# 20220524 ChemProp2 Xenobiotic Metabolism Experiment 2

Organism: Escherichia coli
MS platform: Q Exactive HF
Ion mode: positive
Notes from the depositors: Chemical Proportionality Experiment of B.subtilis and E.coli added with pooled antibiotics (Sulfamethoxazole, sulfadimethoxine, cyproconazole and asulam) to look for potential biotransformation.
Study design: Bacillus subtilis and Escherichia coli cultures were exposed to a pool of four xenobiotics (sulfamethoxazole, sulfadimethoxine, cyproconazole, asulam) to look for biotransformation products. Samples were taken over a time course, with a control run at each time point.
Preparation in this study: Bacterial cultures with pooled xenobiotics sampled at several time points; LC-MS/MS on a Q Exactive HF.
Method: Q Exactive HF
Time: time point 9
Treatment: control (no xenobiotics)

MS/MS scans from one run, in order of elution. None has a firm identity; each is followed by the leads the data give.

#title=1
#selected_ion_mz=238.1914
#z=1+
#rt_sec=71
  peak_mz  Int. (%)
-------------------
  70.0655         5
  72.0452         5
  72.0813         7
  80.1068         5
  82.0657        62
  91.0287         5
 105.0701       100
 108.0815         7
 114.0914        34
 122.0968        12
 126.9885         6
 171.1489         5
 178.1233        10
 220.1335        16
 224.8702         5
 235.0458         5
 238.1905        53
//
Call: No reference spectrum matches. Candidate ion formulas, none certain: C13H24N3O+ 0.83. Top candidate: [M+H]+ of C13H23N3O. Under C13H24N3O+: fragments: 178.1233 C11H16NO+, 171.1489 C9H19N2O+, 122.0968 C8H12N+, 114.0914 C6H12NO+, 108.0815 C7H10N+, 105.0701 C8H9+, 91.0287 C5H3N2+, 82.0657 C5H8N+, 72.0813 C4H10N+, 72.0452 C3H6NO+, 70.0655 C4H8N+.

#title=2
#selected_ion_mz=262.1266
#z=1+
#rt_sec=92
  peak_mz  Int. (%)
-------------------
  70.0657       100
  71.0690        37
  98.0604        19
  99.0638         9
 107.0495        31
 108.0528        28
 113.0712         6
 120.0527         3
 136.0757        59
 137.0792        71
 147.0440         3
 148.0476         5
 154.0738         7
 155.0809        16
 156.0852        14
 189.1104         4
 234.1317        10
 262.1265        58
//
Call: [M+H]+ of C14H16N2O3: cyclo(tyrosyl-prolyl), O=C1NC(Cc2ccc(O)cc2)C(=O)N2CCCC12, or an isomer much like it. Likely class: Carboxylic acids and derivatives. The selected precursor is its M+1 isotope peak.

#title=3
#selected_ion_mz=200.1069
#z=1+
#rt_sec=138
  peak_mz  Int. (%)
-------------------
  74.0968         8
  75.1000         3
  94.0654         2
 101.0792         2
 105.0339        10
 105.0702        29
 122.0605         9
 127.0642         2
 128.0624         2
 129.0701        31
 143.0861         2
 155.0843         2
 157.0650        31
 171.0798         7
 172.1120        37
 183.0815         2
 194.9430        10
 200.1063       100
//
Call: Best ion formula, uncertain: C13H14NO+. The call may need more than this one scan.
Peaks:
- 94.0654 = C6H8N+
- 105.0339 = C7H5O+ (loss of C6H9N)
- 105.0702 = C8H9+ (loss of C5H5NO)
- 122.0605 = C7H8NO+ (loss of C6H6)
- 129.0701 = C10H9+ (loss of C3H5NO)
- 143.0861 = C11H11+ (loss of C2H3NO)
- 157.0650 = C11H9O+ (loss of C2H5N)
- 171.0798 = C12H11O+ (loss of CH3N)
- 172.1120 = C12H14N+ (loss of CO)
- 183.0815 = C13H11O+ (loss of NH3)
- 200.1063 = C13H14NO+ (precursor)
